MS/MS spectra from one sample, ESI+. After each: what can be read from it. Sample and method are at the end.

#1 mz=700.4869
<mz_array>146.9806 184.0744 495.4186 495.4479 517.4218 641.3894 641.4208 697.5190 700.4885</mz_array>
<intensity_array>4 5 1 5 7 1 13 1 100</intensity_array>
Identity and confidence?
Tentatively the lipid PC 28:0 (C36H72NO8P, [M+Na]+). Confidence 0.65. It comes off at 5.2 min.
Assigned peaks: 641.4208 = C33H63NaO8P+ | 700.4885 = C36H72NNaO8P+ (precursor)

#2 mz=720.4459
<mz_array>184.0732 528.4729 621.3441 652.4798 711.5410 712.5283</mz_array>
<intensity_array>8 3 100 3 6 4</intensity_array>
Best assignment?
Candidate ion formulas, none certain: C36H67NO11P+ (62% of fragment height). It comes off at 5.4 min.

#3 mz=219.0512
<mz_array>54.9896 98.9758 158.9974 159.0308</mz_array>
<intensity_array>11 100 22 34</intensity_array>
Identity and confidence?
Likely metal adduct ion. Confidence 0.60. It comes off at 5.5 min.

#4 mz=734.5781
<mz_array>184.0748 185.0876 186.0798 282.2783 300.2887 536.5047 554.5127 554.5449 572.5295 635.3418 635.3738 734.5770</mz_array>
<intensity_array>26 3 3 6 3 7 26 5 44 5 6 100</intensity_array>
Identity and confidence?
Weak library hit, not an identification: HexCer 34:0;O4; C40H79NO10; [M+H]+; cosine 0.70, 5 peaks. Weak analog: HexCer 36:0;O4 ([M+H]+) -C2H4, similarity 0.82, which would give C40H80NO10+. Candidate ion formulas, none certain: C40H80NO10+ (77% of fragment height). Top candidate: [M+H]+ of C40H79NO10. Under C40H80NO10+: fragments: 572.5295 C34H70NO5+, 554.5127 C34H68NO4+, 536.5047 C34H66NO3+, 300.2887 C18H38NO2+, 282.2783 C18H36NO+, 184.0748 C12H10NO+. Mass differences fit C6H10O5 to 572.5295, C6H12O6 to 554.5127. It comes off at 5.7 min.

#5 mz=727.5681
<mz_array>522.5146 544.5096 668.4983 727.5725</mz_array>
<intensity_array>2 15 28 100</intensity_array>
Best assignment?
C39H81N2NaO6P+; most likely C39H81N2O6P as [M+Na]+. No structure assigned. A better scan would help confirm this. Confidence 0.71. It comes off at 6.1 min.
Assigned peaks: 668.4983 = C36H72NNaO6P+ | 727.5725 = C39H81N2NaO6P+ (precursor)

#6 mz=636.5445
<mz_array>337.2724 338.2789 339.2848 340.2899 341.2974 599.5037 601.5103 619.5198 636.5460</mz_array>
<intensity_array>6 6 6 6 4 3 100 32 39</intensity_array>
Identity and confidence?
Mass differences fit NH3 to 619.5198, H2O + NH3 to 601.5103. It comes off at 7.4 min.

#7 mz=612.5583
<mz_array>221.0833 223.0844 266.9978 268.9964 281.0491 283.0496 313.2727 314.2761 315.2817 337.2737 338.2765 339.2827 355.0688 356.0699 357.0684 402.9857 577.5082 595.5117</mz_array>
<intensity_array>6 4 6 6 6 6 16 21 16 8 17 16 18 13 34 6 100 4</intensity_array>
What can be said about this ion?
Tentative composition C37H74NO5+. It comes off at 7.6 min.

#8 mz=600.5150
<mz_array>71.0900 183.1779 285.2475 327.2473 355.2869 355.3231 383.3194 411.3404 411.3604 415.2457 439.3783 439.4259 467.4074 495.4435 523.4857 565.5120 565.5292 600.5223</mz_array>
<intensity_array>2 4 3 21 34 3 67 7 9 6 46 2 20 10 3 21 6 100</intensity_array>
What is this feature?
Composition C35H70NO6+; not identified further. It comes off at 7.8 min.

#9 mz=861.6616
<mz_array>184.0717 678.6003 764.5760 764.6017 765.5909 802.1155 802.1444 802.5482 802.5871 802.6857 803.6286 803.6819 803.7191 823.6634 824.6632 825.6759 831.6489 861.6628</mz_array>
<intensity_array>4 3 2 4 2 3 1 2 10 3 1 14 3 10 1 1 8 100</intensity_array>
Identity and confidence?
Mass differences fit CH2O to 831.6489, C3H9N to 802.5871. It comes off at 7.9 min.

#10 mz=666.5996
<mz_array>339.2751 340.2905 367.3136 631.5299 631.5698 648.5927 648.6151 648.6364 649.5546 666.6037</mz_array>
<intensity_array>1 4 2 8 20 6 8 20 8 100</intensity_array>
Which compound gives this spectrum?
Tentative composition C41H80NO5+. It comes off at 8.1 min.

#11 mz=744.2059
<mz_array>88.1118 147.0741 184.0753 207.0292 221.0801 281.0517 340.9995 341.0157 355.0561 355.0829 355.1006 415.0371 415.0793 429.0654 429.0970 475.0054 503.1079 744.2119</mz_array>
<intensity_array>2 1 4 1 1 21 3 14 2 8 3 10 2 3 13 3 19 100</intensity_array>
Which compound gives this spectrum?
Likely siloxane background ion. Confidence 0.95. It comes off at 8.5 min.

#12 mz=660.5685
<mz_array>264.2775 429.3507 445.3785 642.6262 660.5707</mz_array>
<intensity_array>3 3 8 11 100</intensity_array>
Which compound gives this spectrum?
Composition C40H79KNO3+; not identified further. This ion alone may not settle the call. It comes off at 8.5 min.

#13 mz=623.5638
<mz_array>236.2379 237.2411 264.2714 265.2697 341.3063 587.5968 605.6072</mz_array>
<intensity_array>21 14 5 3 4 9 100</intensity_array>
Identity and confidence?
Composition C39H75O5+; not identified further. Much of the strong signal is not assigned to this ion. It comes off at 8.5 min.

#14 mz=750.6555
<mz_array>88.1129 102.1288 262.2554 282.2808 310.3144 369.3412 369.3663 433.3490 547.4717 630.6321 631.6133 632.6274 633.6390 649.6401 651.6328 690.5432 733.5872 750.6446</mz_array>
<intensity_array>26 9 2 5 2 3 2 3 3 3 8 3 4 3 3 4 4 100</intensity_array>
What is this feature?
Small ions: 102.1288 C6H16N+, 88.1129 C5H14N+. It comes off at 8.6 min.

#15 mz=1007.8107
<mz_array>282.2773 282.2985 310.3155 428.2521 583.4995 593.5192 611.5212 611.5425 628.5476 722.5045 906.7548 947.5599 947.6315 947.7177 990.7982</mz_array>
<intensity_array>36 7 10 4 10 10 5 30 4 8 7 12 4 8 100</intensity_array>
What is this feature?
Tentative composition C59H112N2O8P+. It comes off at 8.7 min.

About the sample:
Organism listed for the study: Homo sapiens
Project: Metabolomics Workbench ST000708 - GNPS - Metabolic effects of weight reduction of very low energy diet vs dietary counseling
